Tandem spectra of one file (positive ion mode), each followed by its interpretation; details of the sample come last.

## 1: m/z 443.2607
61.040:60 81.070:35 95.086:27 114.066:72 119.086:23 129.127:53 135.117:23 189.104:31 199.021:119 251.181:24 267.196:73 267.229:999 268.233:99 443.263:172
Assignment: Losses from the precursor: C6H8O6 to 267.229. Small ions: 129.127 C8H17O+, 114.066 C4H8N3O+. Ranked ion formulas (unconfirmed): C19H35N6O6+, score 0.16. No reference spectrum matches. RT = 4.6 min

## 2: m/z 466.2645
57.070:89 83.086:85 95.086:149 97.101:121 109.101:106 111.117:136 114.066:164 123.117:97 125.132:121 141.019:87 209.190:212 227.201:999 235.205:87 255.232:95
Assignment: Best ion formula, uncertain: C21H40NO10+. Confidence 0.60. RT = 4.6 min.
Peak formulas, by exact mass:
- 255.232 = C16H31O2+
- 235.205 = C16H27O+
- 227.201 = C14H27O2+
- 209.190 = C14H25O+
- 141.019 = C6H5O4+
- 125.132 = C9H17+
- 123.117 = C9H15+
- 111.117 = C8H15+
- 109.101 = C8H13+
- 97.101 = C7H13+
- 95.086 = C7H11+
- 83.086 = C6H11+
- 57.070 = C4H9+

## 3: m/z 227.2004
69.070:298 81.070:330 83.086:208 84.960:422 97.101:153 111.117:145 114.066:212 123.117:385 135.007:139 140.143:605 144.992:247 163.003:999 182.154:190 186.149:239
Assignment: Small ions: 123.117 C9H15+, 111.117 C8H15+, 97.101 C7H13+, 83.086 C6H11+, 81.070 C6H9+, 69.070 C5H9+. Formula: undetermined. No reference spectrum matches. RT = 4.3 min

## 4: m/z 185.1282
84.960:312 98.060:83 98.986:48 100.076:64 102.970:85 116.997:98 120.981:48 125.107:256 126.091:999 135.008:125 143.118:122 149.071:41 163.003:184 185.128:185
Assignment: C9H17N2O2+; most likely C9H16N2O2 as [M+H]+. No structure assigned. Confidence 0.76. RT = 4.3 min.
Ranked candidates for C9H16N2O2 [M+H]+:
- N-[3-(2-oxopyrrolidin-1-yl)propyl]acetamide, CC(=O)NCCCN1CCCC1=O (46%)
- none of these (54%)
Peak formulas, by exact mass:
- 185.128 = C9H17N2O2+ precursor
- 143.118 = C7H15N2O+ (loss of C2H2O)
- 126.091 = C7H12NO+ (loss of C2H5NO)
- 125.107 = C7H13N2+ (loss of C2H4O2)
- 100.076 = C5H10NO+ (loss of C4H7NO)
- 98.060 = C5H8NO+ (loss of C4H9NO)

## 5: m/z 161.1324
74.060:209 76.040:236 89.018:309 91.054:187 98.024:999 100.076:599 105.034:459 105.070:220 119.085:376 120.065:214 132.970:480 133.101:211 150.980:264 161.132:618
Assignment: Composition C12H17+; not identified further. This scan alone may not settle the call. Much of the strong signal is not assigned to this ion. RT = 4.5 min

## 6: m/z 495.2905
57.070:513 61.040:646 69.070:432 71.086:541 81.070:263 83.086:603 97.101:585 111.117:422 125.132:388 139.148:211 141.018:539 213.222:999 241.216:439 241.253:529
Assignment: Ranked ion formulas (unconfirmed): C22H43N2O10+, score 0.66. Assuming C22H43N2O10+: peaks explained: 241.253 C16H33O+, 241.216 C15H29O2+, 213.222 C14H29O+, 141.018 C6H5O4+, 139.148 C10H19+, 125.132 C9H17+, 111.117 C8H15+, 97.101 C7H13+, 83.086 C6H11+, 81.070 C6H9+, 71.086 C5H11+, 69.070 C5H9+, 57.070 C4H9+. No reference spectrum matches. RT = 4.8 min

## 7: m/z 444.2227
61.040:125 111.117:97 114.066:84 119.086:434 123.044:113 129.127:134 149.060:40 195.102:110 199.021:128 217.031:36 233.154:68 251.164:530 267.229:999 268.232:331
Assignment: Composition C21H34NO9+; not identified further. This scan alone may not settle the call. Much of the strong signal is not assigned to this ion. RT = 4.6 min

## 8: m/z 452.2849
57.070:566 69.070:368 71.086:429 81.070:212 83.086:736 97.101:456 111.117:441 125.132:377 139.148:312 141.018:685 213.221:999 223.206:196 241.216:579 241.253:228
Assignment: Best ion formula, uncertain: C21H42NO9+. Confidence 0.65. RT = 4.7 min.
Peak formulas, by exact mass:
- 241.253 = C16H33O+
- 241.216 = C15H29O2+
- 223.206 = C15H27O+
- 213.221 = C14H29O+
- 141.018 = C6H5O4+
- 139.148 = C10H19+
- 125.132 = C9H17+
- 111.117 = C8H15+
- 97.101 = C7H13+
- 83.086 = C6H11+
- 81.070 = C6H9+
- 71.086 = C5H11+
- 69.070 = C5H9+
- 57.070 = C4H9+

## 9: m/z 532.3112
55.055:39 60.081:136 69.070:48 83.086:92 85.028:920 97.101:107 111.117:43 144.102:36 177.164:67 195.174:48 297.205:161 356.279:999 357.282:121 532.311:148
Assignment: Best ion formula, uncertain: C26H46NO10+. Confidence 0.74. RT = 4.8 min.
Peak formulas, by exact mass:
- 532.311 = C26H46NO10+ precursor
- 356.279 = C20H38NO4+
- 297.205 = C17H29O4+
- 195.174 = C13H23O+
- 177.164 = C13H21+
- 111.117 = C8H15+
- 97.101 = C7H13+
- 85.028 = C4H5O2+
- 83.086 = C6H11+
- 69.070 = C5H9+
- 60.081 = C3H10N+

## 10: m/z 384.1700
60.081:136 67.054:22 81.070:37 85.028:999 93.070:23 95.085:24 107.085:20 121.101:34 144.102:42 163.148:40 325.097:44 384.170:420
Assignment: Ranked ion formulas (unconfirmed): C24H22N3O2+, score 0.81. The first would be C24H21N3O2 as [M+H]+. Assuming C24H22N3O2+: fragments: 325.097 C21H13N2O2+, 85.028 C4H5O2+, 60.081 C3H10N+. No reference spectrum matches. RT = 4.8 min

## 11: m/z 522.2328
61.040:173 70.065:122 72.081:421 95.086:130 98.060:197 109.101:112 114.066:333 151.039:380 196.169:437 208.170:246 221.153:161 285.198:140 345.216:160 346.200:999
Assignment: Best ion formula, uncertain: C26H36NO10+. Confidence 0.66. RT = 4.5 min.
Peak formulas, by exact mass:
- 346.200 = C20H28NO4+
- 221.153 = C14H21O2+
- 208.170 = C13H22NO+
- 196.169 = C12H22NO+
- 151.039 = C8H7O3+
- 109.101 = C8H13+
- 98.060 = C5H8NO+
- 95.086 = C7H11+
- 72.081 = C4H10N+
- 70.065 = C4H8N+

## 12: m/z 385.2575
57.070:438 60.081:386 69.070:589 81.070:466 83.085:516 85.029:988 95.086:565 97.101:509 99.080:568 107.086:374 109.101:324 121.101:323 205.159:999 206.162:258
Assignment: Best ion formula, uncertain: C21H37O6+. This scan alone may not settle the call. Confidence 0.65. RT = 4.6 min.
Peak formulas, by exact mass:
- 205.159 = C14H21O+
- 121.101 = C9H13+
- 109.101 = C8H13+
- 107.086 = C8H11+
- 99.080 = C6H11O+
- 97.101 = C7H13+
- 95.086 = C7H11+
- 85.029 = C4H5O2+
- 83.085 = C6H11+
- 81.070 = C6H9+
- 69.070 = C5H9+
- 57.070 = C4H9+

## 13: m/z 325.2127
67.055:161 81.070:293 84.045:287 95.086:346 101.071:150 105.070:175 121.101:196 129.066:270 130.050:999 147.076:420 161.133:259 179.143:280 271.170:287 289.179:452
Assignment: C17H29N2O4+; most likely C17H28N2O4 as [M+H]+. No structure assigned. Class: Carboxylic acids and derivatives. Confidence 0.84. RT = 4.6 min.
Peak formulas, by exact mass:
- 179.143 = C12H19O+
- 161.133 = C12H17+
- 147.076 = C5H11N2O3+
- 130.050 = C5H8NO3+
- 129.066 = C5H9N2O2+
- 121.101 = C9H13+
- 105.070 = C8H9+
- 101.071 = C4H9N2O+
- 95.086 = C7H11+
- 84.045 = C4H6NO+
- 81.070 = C6H9+
- 67.055 = C5H7+

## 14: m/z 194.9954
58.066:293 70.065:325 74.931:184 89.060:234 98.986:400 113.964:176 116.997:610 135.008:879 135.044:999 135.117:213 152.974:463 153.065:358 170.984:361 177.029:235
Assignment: Reads as calcium adduct ion (CaC2H8N4O2Cl+). Confidence 0.63. RT = 4.7 min

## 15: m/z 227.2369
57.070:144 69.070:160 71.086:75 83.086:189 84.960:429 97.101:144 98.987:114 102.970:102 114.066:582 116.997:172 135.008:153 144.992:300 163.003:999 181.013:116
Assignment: Best ion formula, uncertain: C15H31O+. This spectrum alone may not be enough to confirm it. Much of the strong signal is not assigned to this ion. RT = 4.6 min

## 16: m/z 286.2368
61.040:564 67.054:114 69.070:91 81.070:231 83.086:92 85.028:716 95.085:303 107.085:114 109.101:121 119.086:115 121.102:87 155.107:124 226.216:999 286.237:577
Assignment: Best ion formula, uncertain: C16H32NO3+. This scan alone may not settle the call. Confidence 0.84. RT = 4.7 min.
Peak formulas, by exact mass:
- 286.237 = C16H32NO3+ precursor
- 226.216 = C14H28NO+ (loss of C2H4O2)
- 155.107 = C9H15O2+
- 121.102 = C9H13+
- 119.086 = C9H11+
- 109.101 = C8H13+
- 107.085 = C8H11+
- 95.085 = C7H11+
- 85.028 = C4H5O2+
- 83.086 = C6H11+
- 81.070 = C6H9+
- 69.070 = C5H9+
- 67.054 = C5H7+

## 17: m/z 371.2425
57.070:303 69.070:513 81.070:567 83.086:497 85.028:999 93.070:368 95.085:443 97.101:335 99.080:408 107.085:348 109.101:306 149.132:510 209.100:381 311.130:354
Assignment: Best ion formula, uncertain: C20H35O6+. Confidence 0.60. RT = 4.4 min.
Peak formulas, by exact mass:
- 149.132 = C11H17+
- 109.101 = C8H13+
- 107.085 = C8H11+
- 99.080 = C6H11O+
- 97.101 = C7H13+
- 95.085 = C7H11+
- 93.070 = C7H9+
- 85.028 = C4H5O2+
- 83.086 = C6H11+
- 81.070 = C6H9+
- 69.070 = C5H9+
- 57.070 = C4H9+

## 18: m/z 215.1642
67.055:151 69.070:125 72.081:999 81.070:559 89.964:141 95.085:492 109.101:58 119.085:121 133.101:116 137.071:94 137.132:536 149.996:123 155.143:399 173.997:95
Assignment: C12H23O3+; most likely C12H22O3 as [M+H]+. No structure assigned. Confidence 0.94. RT = 4.4 min.
Ranked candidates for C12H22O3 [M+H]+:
- CCCCCCC1CC(OC(C)=O)CO1 (10%)
- none of these (90%)
Peak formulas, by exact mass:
- 155.143 = C10H19O+ (loss of C2H4O2)
- 137.132 = C10H17+ (loss of C2H6O3)
- 133.101 = C10H13+ (loss of C2H10O3)
- 119.085 = C9H11+ (loss of C3H12O3)
- 109.101 = C8H13+
- 95.085 = C7H11+
- 81.070 = C6H9+
- 69.070 = C5H9+
- 67.055 = C5H7+

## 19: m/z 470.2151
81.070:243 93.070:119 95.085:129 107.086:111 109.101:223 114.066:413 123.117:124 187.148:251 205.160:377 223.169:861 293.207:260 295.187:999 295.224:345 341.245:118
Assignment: Small ions: 123.117 C9H15+, 114.066 C4H8N3O+, 109.101 C8H13+, 107.086 C8H11+, 95.085 C7H11+, 93.070 C7H9+, 81.070 C6H9+. Formula: undetermined. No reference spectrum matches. RT = 4.6 min

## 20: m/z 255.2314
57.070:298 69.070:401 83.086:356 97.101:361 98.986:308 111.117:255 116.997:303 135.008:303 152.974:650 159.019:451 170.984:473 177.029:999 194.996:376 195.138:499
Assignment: Composition C16H31O2+; not identified further. Much of the strong signal is not assigned to this ion. RT = 4.7 min

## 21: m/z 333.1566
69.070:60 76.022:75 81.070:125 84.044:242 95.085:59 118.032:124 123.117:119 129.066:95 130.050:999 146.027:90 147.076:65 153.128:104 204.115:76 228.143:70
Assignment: Small ions: 153.128 C10H17O+, 147.076 C5H11N2O3+, 130.050 C5H8NO3+, 129.066 C5H9N2O2+, 123.117 C9H15+, 95.085 C7H11+, 84.044 C4H6NO+, 81.070 C6H9+, 69.070 C5H9+. Ranked ion formulas (unconfirmed): C14H26N2O5P+, score 0.18. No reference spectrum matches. RT = 4.7 min

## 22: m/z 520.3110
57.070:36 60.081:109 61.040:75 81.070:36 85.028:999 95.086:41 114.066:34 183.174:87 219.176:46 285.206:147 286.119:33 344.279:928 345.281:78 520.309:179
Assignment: Best ion formula, uncertain: C25H46NO10+. Confidence 0.81. RT = 4.7 min.
Peak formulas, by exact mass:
- 520.309 = C25H46NO10+ precursor
- 344.279 = C19H38NO4+
- 285.206 = C16H29O4+
- 183.174 = C12H23O+
- 95.086 = C7H11+
- 85.028 = C4H5O2+
- 60.081 = C3H10N+

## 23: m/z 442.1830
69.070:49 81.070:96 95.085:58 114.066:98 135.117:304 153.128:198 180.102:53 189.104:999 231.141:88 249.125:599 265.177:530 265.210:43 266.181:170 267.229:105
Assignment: Small ions: 153.128 C10H17O+, 135.117 C10H15+, 114.066 C4H8N3O+, 95.085 C7H11+, 81.070 C6H9+. Formula: undetermined. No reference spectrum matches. RT = 4.4 min

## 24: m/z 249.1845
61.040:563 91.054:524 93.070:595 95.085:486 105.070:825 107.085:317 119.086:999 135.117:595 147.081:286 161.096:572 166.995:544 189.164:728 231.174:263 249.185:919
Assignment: Best ion formula, uncertain: C16H25O2+. Possibly formed in the source. Confidence 0.80. RT = 4.7 min.
Peak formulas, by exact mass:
- 249.185 = C16H25O2+ precursor
- 231.174 = C16H23O+ (loss of H2O)
- 189.164 = C14H21+ (loss of C2H4O2)
- 161.096 = C11H13O+ (loss of C5H12O)
- 147.081 = C10H11O+
- 135.117 = C10H15+
- 119.086 = C9H11+
- 107.085 = C8H11+
- 105.070 = C8H9+
- 95.085 = C7H11+
- 93.070 = C7H9+
- 91.054 = C7H7+

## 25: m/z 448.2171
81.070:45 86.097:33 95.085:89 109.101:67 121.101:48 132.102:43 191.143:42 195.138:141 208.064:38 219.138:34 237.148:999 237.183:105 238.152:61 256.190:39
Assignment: C20H34NO10+; most likely C20H30O10 as [M+NH4]+. No structure assigned. Confidence 0.85. RT = 4.3 min.
Peak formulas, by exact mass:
- 237.148 = C14H21O3+
- 195.138 = C12H19O2+
- 191.143 = C13H19O+
- 121.101 = C9H13+
- 109.101 = C8H13+
- 95.085 = C7H11+
- 81.070 = C6H9+

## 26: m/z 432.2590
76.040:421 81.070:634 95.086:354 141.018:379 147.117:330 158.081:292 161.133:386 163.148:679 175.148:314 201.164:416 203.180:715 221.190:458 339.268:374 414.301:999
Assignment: Composition C21H38NO8+; not identified further. Confidence 0.93. RT = 4.5 min.
Peak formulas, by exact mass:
- 221.190 = C15H25O+
- 203.180 = C15H23+
- 201.164 = C15H21+
- 175.148 = C13H19+
- 163.148 = C12H19+
- 161.133 = C12H17+
- 158.081 = C7H12NO3+
- 147.117 = C11H15+
- 141.018 = C6H5O4+
- 95.086 = C7H11+
- 81.070 = C6H9+

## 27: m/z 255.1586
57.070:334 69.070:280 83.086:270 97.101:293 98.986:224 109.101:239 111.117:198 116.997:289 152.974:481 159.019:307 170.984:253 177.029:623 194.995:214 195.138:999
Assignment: C14H23O4+; most likely C14H22O4 as [M+H]+. No structure assigned. Confidence 0.85. RT = 4.7 min.
Peak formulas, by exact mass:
- 195.138 = C12H19O2+ (loss of C2H4O2)
- 111.117 = C8H15+
- 109.101 = C8H13+
- 97.101 = C7H13+
- 83.086 = C6H11+
- 69.070 = C5H9+
- 57.070 = C4H9+

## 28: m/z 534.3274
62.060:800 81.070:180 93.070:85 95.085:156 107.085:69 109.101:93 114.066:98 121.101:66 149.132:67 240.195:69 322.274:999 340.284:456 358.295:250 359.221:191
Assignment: C26H48NO10+; most likely C26H47NO10 as [M+H]+. No structure assigned. Confidence 0.78. RT = 4.3 min.
Peak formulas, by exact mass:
- 358.295 = C20H40NO4+
- 340.284 = C20H38NO3+
- 322.274 = C20H36NO2+
- 240.195 = C14H26NO2+
- 149.132 = C11H17+
- 121.101 = C9H13+
- 109.101 = C8H13+
- 107.085 = C8H11+
- 95.085 = C7H11+
- 93.070 = C7H9+
- 81.070 = C6H9+
- 62.060 = C2H8NO+

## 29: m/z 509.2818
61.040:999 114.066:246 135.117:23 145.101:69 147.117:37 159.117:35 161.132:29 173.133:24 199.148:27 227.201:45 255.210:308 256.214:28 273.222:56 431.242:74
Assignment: C26H41N2O8+; most likely C26H40N2O8 as [M+H]+. No structure assigned. Confidence 0.80. RT = 4.6 min.
Peak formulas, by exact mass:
- 431.242 = C25H35O6+ (loss of CH6N2O2)
- 273.222 = C19H29O+
- 255.210 = C19H27+
- 227.201 = C14H27O2+
- 145.101 = C11H13+

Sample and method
Source: Homo sapiens
Mass spectrometer: Q Exactive
Study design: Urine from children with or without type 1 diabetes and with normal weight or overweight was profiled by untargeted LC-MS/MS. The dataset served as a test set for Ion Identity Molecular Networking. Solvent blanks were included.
Run details: method: C18 RP-UHPLC, positive mode, Q Exactive; clinical group: no diabetes, overweight; material: urine
Project: IIN - Seed Urine Data
Tags: Urine, Diabetes, Human
